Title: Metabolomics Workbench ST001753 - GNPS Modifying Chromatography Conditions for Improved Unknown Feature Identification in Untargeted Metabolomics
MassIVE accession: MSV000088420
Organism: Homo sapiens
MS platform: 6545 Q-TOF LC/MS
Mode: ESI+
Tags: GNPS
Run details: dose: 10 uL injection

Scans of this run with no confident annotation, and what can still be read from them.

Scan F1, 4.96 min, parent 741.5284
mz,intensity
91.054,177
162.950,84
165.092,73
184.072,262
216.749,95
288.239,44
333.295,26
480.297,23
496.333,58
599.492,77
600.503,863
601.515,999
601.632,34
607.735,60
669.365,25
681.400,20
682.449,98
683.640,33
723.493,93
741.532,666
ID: Tentative composition C41H75NO8P+. Likely class: Glycerophospholipids. The selected precursor is its M+1 isotope peak.

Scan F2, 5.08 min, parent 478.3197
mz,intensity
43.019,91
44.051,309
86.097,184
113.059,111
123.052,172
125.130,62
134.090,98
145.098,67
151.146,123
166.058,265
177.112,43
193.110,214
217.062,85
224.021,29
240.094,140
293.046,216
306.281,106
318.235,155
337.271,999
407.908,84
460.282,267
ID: Small ions: 86.097 C5H12N+, 43.019 C2H3O+. Possible markers: 86.097 (leucine or isoleucine immonium). Formula: undetermined. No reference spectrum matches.

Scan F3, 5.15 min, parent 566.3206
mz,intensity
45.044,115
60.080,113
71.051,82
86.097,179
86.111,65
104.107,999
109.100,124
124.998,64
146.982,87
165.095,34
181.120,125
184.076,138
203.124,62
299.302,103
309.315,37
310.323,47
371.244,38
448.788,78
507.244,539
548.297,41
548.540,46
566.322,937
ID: C28H50NNaO7P+; most likely C28H50NO7P as [M+Na]+. No structure assigned.
Peak assignments: 60.080: C3H10N+ | 86.097: C5H12N+ | 104.107: C5H14NO+ | 109.100: C8H13+ | 146.982: C2H5NaO4P+ | 181.120: C9H18NaO2+ | 507.244: C25H41NaO7P+ loss of C3H9N | 566.322: C28H50NNaO7P+ (precursor)

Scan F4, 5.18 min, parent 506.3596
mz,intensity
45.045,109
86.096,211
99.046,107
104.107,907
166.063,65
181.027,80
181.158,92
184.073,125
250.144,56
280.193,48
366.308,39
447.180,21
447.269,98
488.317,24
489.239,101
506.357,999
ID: Probably LPC O-18:2, C26H52NO6P, as [M+H]+.
Peak assignments: 86.096: C5H12N+ | 104.107: C5H14NO+ | 166.063: C5H13NO3P+ | 181.027: C5H10O5P+ | 181.158: C12H21O+ | 250.144: C14H20NO3+ | 506.357: C26H53NO6P+ (precursor)

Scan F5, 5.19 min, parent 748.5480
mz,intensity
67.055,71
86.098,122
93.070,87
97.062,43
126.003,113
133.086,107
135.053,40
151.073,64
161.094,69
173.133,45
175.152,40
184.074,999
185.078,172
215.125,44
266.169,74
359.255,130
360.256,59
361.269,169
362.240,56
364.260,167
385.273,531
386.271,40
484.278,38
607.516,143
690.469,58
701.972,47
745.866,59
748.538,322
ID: Small ions: 93.070 C7H9+, 86.098 C5H12N+, 67.055 C5H7+. Formula: undetermined. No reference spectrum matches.

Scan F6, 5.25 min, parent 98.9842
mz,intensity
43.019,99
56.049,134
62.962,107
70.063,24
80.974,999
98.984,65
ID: Tentative composition H4O4P+. May be an in-source fragment.
Peak assignments: 80.974: H2O3P+ loss of H2O | 98.984: H4O4P+ (precursor)

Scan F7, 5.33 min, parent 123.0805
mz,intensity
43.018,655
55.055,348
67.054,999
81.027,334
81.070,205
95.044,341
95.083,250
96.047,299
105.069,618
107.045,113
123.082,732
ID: C8H11O+; most likely C8H10O as [M+H]+. No structure assigned.
Candidates for C8H10O [M+H]+, with the chance of each: octa-1,4,6-trien-3-one, C=CC(=O)C=CC=CC, p=0.12 | 1,2,3,5-tetrahydropentalen-2-ol, OC1CC2=CCC=C2C1, p=0.05 | 4-ethenylidenecyclohexan-1-one, C=C=C1CCC(=O)CC1, p=0.04 | 3,6-dimethyl-7-oxabicyclo[4.1.0]hepta-1,3-diene, CC1=CCC2(C)OC2=C1, p=0.03 | other, p=0.76
Peak assignments: 43.018: C2H3O+ loss of C6H8 | 55.055: C4H7+ loss of C4H4O | 67.054: C5H7+ loss of C3H4O | 81.070: C6H9+ loss of C2H2O | 105.069: C8H9+ loss of H2O | 123.082: C8H11O+ (precursor)

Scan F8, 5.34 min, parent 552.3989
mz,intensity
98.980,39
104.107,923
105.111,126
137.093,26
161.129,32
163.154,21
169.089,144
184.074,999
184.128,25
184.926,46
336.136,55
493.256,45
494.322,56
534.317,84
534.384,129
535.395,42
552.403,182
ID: Tentative composition C28H59NO7P+. This scan alone may not settle the call.
Peak assignments: 104.107: C5H14NO+ | 169.089: C12H11N+• | 494.322: C24H49NO7P+ loss of C4H10 | 552.403: C28H59NO7P+ (precursor)

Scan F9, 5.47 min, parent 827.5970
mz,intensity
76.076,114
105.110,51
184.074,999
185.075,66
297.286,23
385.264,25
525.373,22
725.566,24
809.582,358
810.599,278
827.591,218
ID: Mass differences fit H2O to 809.582. Small ions: 76.076 C3H10NO+. Formula: undetermined. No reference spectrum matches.

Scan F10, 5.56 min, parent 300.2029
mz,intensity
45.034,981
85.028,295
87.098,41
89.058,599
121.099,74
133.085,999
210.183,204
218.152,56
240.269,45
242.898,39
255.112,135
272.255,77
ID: Composition C12H30NO7+; not identified further.
Peak assignments: 45.034: C2H5O+ | 85.028: C4H5O2+ | 89.058: C4H9O2+

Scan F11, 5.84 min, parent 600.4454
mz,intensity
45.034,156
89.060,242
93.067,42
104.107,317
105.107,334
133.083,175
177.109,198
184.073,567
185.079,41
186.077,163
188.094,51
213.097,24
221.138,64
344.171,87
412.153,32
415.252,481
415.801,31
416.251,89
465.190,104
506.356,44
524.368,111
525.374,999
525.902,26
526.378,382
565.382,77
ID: Small ions: 104.107 C5H14NO+, 89.060 C4H9O2+, 45.034 C2H5O+. Possible markers: 104.107 (choline), 89.060 (polyethylene glycol unit). Formula: undetermined. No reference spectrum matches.

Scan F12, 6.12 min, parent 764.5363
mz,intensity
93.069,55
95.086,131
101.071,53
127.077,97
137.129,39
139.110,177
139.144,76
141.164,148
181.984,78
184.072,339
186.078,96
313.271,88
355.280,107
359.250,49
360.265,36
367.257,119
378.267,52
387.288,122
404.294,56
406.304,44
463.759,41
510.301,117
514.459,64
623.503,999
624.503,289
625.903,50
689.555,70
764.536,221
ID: Small ions: 141.164 C10H21+, 101.071 C4H9N2O+, 95.086 C7H11+. Formula: undetermined. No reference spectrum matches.

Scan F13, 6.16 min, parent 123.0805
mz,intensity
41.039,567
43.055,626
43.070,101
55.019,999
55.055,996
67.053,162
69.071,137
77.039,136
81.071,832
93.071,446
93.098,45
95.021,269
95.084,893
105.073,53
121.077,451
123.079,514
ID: C8H11O+; most likely C8H10O as [M+H]+. No structure assigned. This scan alone may not settle the call.
Candidates for C8H10O [M+H]+, with the chance of each: 2-ethynyl-2-methylcyclopentan-1-one, C#CC1(C)CCCC1=O, p=0.13 | 3,5-dimethyl-4-methylidenepyran, C=C1C(C)=COC=C1C, p=0.04 | 4-methyl-3,4-dihydro-2H-cyclopenta[b]furan, CC1C=CC2=C1CCO2, p=0.04 | other, p=0.79
Peak assignments: 41.039: C3H5+ loss of C5H6O | 55.019: C3H3O+ loss of C5H8 | 55.055: C4H7+ loss of C4H4O | 67.053: C5H7+ loss of C3H4O | 77.039: C6H5+ loss of C2H6O | 81.071: C6H9+ loss of C2H2O | 123.079: C8H11O+ (precursor)

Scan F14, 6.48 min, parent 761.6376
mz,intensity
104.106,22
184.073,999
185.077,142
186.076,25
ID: Probably SM 38:1;O2, C43H87N2O6P, as [M+H]+. The selected precursor is its M+2 isotope peak.

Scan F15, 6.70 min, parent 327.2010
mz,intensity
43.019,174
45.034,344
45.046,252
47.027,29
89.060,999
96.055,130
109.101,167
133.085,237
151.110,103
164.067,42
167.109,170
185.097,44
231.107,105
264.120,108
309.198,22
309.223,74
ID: Tentatively heptaethylene glycol, OCCOCCOCCOCCOCCOCCOCCO or a related isomer (C14H30O8, [M+H]+).
Candidates for C14H30O8 [M+H]+, with the chance of each: heptaethylene glycol, OCCOCCOCCOCCOCCOCCOCCO, p=0.39 | other, p=0.61
Peak assignments: 45.034: C2H5O+ | 89.060: C4H9O2+ | 109.101: C8H13+ | 133.085: C6H13O3+

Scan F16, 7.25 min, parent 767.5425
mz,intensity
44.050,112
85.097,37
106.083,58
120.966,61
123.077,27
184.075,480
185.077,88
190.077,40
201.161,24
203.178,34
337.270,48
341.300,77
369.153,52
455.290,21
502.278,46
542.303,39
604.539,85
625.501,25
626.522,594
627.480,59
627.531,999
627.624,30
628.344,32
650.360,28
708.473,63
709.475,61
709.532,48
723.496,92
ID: Mass differences fit C2H8NO4P to 626.522. Small ions: 44.050 C2H6N+. Formula: undetermined. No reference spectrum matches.

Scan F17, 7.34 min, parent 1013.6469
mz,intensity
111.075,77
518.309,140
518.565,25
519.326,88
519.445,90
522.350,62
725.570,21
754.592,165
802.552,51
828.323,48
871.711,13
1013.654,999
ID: Tentatively the lipid LPC 16:0 (C24H50NO7P, [2M+Na]+). This ion alone may not settle the call.
Peak assignments: 518.565: C36H72N+ | 871.711: C46H100N2O10P+ | 1013.654: C48H100N2NaO14P2+ (precursor)

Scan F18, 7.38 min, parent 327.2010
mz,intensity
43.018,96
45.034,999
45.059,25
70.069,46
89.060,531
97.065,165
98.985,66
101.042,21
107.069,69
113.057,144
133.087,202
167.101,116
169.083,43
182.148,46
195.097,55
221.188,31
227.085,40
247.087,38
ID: Tentative composition C14H31O8+. This ion alone may not settle the call.
Peak assignments: 43.018: C2H3O+ | 45.034: C2H5O+ | 89.060: C4H9O2+ | 97.065: C6H9O+

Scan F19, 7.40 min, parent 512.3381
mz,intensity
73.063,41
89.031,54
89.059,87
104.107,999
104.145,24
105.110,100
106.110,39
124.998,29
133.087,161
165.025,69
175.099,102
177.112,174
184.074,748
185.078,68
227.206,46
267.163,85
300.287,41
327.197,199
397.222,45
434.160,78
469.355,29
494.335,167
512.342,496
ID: Small ions: 104.107 C5H14NO+, 89.059 C4H9O2+. Possible markers: 104.107 (choline). Formula: undetermined. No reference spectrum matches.
